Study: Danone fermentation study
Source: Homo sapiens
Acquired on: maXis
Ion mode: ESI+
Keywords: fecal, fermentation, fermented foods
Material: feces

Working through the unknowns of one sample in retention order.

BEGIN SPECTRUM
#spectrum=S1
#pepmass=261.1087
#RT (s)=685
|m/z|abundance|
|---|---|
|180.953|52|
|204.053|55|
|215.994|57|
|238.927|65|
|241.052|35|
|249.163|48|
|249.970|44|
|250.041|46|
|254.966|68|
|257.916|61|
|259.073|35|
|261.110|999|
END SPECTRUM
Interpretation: Tentative composition C13H18NaO4+. Another ion of the same compound would help confirm this.

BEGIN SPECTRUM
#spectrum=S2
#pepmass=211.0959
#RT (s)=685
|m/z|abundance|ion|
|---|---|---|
|84.959|38||
|105.033|465|C7H5O+ benzoyl|
|106.038|49||
|109.101|44|C8H13+|
|123.043|47|C7H7O2+|
|141.963|55||
|143.006|33||
|149.060|999|C9H9O2+|
|150.064|120||
|156.068|33||
|159.992|47||
|170.922|69||
|176.976|38||
|177.008|46||
|180.906|58||
|188.925|146||
|189.924|44||
|193.931|40||
|195.126|53||
|203.015|42||
|204.965|35||
END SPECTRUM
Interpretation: Likely 2-(2-Hydroxyethoxy)ethyl benzoate, O=C(OCCOCCO)c1ccccc1 (C11H14O4, [M+H]+). This scan alone may not settle the call. Estimated probability 0.72.
Structure candidates for C11H14O4 [M+H]+, most likely first: 2-(2-Hydroxyethoxy)ethyl benzoate, O=C(OCCOCCO)c1ccccc1 0.72; something else 0.28

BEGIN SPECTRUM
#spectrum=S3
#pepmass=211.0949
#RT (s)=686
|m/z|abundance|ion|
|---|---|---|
|95.048|66||
|99.048|35||
|105.033|468|C7H5O+|
|106.037|43||
|107.052|44||
|115.978|38||
|133.084|31||
|140.956|29||
|142.064|35||
|149.060|999|C9H9O2+|
|150.063|153||
|151.062|29||
|155.070|37||
|155.954|46||
|162.008|32||
|166.024|40||
|168.922|35||
|170.932|40||
|183.081|52||
|183.126|31||
|188.926|38||
|193.155|35||
|193.928|85||
|206.932|35||
|211.096|102|C11H15O4+ (precursor)|
END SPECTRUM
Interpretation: [M+H]+ of C11H14O4; best candidate, uncertain: 2-(2-Hydroxyethoxy)ethyl benzoate, O=C(OCCOCCO)c1ccccc1. Likely class: Benzene and substituted derivatives. This scan alone may not settle the call. Estimated probability 0.67.
Structure candidates for C11H14O4 [M+H]+, most likely first: 2-(2-Hydroxyethoxy)ethyl benzoate, O=C(OCCOCCO)c1ccccc1 0.67; something else 0.33

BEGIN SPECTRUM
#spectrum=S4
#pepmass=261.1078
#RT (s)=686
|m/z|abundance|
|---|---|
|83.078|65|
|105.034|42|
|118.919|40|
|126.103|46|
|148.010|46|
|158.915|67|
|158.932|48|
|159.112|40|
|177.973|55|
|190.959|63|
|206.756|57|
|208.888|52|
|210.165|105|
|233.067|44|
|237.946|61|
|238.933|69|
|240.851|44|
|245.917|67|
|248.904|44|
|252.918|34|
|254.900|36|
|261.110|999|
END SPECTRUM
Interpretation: Tentative composition C13H18NaO4+. Another ion of the same compound would help confirm this.

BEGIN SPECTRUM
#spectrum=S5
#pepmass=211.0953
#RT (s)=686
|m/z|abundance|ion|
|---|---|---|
|105.032|415||
|106.035|51||
|123.898|27||
|135.079|27||
|135.119|61||
|149.060|999|C9H9O2+|
|150.059|95||
|158.969|23||
|170.911|48||
|181.912|51||
|182.914|23||
|188.926|20||
|190.904|25||
|193.155|28||
|193.928|49||
|196.936|28||
|206.941|24||
|207.944|35||
END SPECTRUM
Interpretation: [M+H]+ of C11H14O4; best candidate, uncertain: 2-(2-Hydroxyethoxy)ethyl benzoate, O=C(OCCOCCO)c1ccccc1. This scan alone may not settle the call. Estimated probability 0.68.
Structure candidates for C11H14O4 [M+H]+, most likely first: 2-(2-Hydroxyethoxy)ethyl benzoate, O=C(OCCOCCO)c1ccccc1 0.68; something else 0.32

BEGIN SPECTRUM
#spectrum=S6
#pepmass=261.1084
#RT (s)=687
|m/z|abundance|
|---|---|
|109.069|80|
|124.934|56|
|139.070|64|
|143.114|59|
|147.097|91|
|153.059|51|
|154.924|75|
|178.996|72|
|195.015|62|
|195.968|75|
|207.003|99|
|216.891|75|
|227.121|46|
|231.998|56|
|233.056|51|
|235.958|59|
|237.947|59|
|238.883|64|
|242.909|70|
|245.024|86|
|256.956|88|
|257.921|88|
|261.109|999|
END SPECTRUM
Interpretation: Tentative composition C13H18NaO4+. Another ion of the same compound would help confirm this.

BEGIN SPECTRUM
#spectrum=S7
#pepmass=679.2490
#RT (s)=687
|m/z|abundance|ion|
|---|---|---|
|105.029|53|C2H5N2O3+|
|322.810|59||
|337.102|467||
|338.098|89||
|348.849|56||
|365.132|999||
|366.142|207||
|378.929|72||
|382.844|62||
|402.814|69||
|482.719|69||
|486.696|102||
|500.186|66||
|507.872|82||
|509.253|76|C31H33N4O3+|
|515.952|85||
|520.851|66||
|546.689|76||
|547.867|82||
|557.761|62||
|563.418|59||
|569.848|82||
|582.599|62||
|584.707|56||
|594.703|92||
|599.788|72||
|601.969|118||
|602.026|62||
|627.310|53||
|630.665|66||
|630.697|59||
|635.256|92|C34H35N8O3S+|
|638.785|56||
|639.683|79||
|677.247|56||
END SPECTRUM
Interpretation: Tentative composition C35H35N8O5S+. This scan alone may not settle the call. Estimated probability 0.73.
Structure candidates for C35H34N8O5S [M+H]+, most likely first: [C-]#[N+]C(=Cc1cc2c(s1)-c1ccc(N(C)CCOC(=O)NCc3ccc(COc4nc(N)nc5nc[nH]c45)cc3)cc1C2(C)C)C(=O)OC 0.19; COC(=O)C(C#N)=Cc1cc2c(s1)-c1ccc(N(C)CCOC(=O)NCc3ccc(COc4nc(N)nc5nc[nH]c45)cc3)cc1C2(C)C 0.07; something else 0.74

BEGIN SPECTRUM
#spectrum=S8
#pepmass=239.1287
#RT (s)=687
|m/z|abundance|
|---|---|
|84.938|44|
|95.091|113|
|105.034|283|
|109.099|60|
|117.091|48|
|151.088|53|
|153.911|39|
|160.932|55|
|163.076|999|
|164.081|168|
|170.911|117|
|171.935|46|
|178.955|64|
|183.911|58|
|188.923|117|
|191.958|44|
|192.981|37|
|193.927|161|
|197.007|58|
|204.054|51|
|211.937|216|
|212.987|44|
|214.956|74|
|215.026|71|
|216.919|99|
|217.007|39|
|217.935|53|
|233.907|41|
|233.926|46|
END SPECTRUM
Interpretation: The ion is C13H19O4+. This scan alone may not settle the call.

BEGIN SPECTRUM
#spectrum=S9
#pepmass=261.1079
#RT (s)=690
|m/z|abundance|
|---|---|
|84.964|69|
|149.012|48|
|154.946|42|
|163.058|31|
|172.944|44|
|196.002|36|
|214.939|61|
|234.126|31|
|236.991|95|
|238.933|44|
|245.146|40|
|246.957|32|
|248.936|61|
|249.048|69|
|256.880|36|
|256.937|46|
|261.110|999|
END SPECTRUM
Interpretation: Tentative composition C13H18NaO4+. Another ion of the same compound would help confirm this.

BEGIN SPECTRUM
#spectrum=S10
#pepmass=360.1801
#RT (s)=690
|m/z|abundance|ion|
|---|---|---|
|105.034|112|C7H5O+|
|119.051|25||
|162.812|34||
|163.046|103||
|163.076|999|C10H11O2+|
|164.072|70||
|215.946|31||
|216.896|31||
|231.866|41||
|252.919|37||
|265.036|33||
|267.879|75||
|270.846|39||
|280.878|64||
|285.895|164||
|286.904|30||
|296.860|28||
|297.343|30||
|300.883|45||
|307.928|39||
|310.856|37||
|311.822|30||
|314.878|147||
|315.836|41||
|320.880|44||
|327.052|52||
|337.874|25||
|338.798|33||
|343.151|28||
|344.869|76||
|347.845|30||
|348.054|48||
|354.883|33||
END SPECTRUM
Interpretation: Tentative composition C20H26NO5+. Estimated probability 0.86.

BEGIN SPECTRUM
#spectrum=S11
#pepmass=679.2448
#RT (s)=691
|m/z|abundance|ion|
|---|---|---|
|164.029|49||
|176.964|70||
|183.174|46|C12H23O+|
|226.062|82||
|276.838|62||
|294.998|46||
|314.849|54||
|314.876|59||
|318.811|54||
|337.102|579||
|338.120|57||
|339.118|59||
|340.104|82|C16H14N5O4+|
|364.921|131||
|365.137|999||
|365.864|64||
|366.139|139||
|367.133|64||
|426.854|54||
|434.964|75||
|499.997|54||
|500.754|62||
|501.817|90||
|502.595|51||
|517.652|57||
|531.724|100||
|534.110|51|C30H20N3O5S+|
|546.740|75||
|548.915|54||
|562.717|64||
|570.613|72||
|571.180|67||
|587.244|57||
|597.935|59||
|619.418|70||
|643.682|46||
END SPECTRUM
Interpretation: Ion C35H35N8O5S+, likely [M+H]+ of C35H34N8O5S; structure open. Estimated probability 0.80.
Structure candidates for C35H34N8O5S [M+H]+, most likely first: [C-]#[N+]C(=Cc1cc2c(s1)-c1ccc(N(C)CCOC(=O)NCc3ccc(COc4nc(N)nc5nc[nH]c45)cc3)cc1C2(C)C)C(=O)OC 0.31; COC(=O)C(C#N)=Cc1cc2c(s1)-c1ccc(N(C)CCOC(=O)NCc3ccc(COc4nc(N)nc5nc[nH]c45)cc3)cc1C2(C)C 0.11; something else 0.58

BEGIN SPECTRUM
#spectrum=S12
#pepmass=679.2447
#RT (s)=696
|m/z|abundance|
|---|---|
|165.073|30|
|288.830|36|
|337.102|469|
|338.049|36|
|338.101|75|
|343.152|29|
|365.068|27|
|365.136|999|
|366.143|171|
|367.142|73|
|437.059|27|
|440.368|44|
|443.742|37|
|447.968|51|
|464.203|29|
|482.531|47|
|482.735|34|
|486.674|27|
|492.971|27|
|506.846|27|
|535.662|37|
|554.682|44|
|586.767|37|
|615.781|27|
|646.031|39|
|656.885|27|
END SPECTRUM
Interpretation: Ion C35H35N8O5S+, likely [M+H]+ of C35H34N8O5S; structure open. This scan alone may not settle the call. Estimated probability 0.71.
Structure candidates for C35H34N8O5S [M+H]+, most likely first: [C-]#[N+]C(=Cc1cc2c(s1)-c1ccc(N(C)CCOC(=O)NCc3ccc(COc4nc(N)nc5nc[nH]c45)cc3)cc1C2(C)C)C(=O)OC 0.25; COC(=O)C(C#N)=Cc1cc2c(s1)-c1ccc(N(C)CCOC(=O)NCc3ccc(COc4nc(N)nc5nc[nH]c45)cc3)cc1C2(C)C 0.12; something else 0.63

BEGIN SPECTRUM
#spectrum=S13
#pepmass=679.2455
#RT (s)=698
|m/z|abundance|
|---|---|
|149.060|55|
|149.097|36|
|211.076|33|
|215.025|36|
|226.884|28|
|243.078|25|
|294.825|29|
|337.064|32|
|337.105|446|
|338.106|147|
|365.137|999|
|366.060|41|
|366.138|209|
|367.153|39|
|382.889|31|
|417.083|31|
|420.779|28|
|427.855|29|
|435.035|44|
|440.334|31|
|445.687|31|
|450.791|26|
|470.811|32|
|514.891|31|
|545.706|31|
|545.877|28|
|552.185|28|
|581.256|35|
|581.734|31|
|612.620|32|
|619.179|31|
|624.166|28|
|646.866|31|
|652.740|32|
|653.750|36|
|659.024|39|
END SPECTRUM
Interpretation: Tentative composition C35H35N8O5S+. This scan alone may not settle the call. Estimated probability 0.73.
Structure candidates for C35H34N8O5S [M+H]+, most likely first: [C-]#[N+]C(=Cc1cc2c(s1)-c1ccc(N(C)CCOC(=O)NCc3ccc(COc4nc(N)nc5nc[nH]c45)cc3)cc1C2(C)C)C(=O)OC 0.13; COC(=O)C(C#N)=Cc1cc2c(s1)-c1ccc(N(C)CCOC(=O)NCc3ccc(COc4nc(N)nc5nc[nH]c45)cc3)cc1C2(C)C 0.07; something else 0.80

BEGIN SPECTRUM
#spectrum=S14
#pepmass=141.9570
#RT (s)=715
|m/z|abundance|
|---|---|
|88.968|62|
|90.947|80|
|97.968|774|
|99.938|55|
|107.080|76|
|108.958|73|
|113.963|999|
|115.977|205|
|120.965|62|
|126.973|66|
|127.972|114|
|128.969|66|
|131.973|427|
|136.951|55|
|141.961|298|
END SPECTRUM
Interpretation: Reads as inorganic or metal-containing ion. Estimated probability 0.80.

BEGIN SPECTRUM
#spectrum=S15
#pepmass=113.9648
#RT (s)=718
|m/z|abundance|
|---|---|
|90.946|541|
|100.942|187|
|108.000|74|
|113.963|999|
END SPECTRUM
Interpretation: Reads as inorganic or metal-containing ion. This scan alone may not settle the call. Estimated probability 0.76.

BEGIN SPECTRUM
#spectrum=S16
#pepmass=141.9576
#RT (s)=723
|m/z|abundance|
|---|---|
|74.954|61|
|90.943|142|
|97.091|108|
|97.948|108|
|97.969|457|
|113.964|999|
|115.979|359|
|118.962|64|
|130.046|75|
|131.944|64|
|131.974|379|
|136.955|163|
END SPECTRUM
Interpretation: Reads as inorganic or metal-containing ion. Estimated probability 0.80.
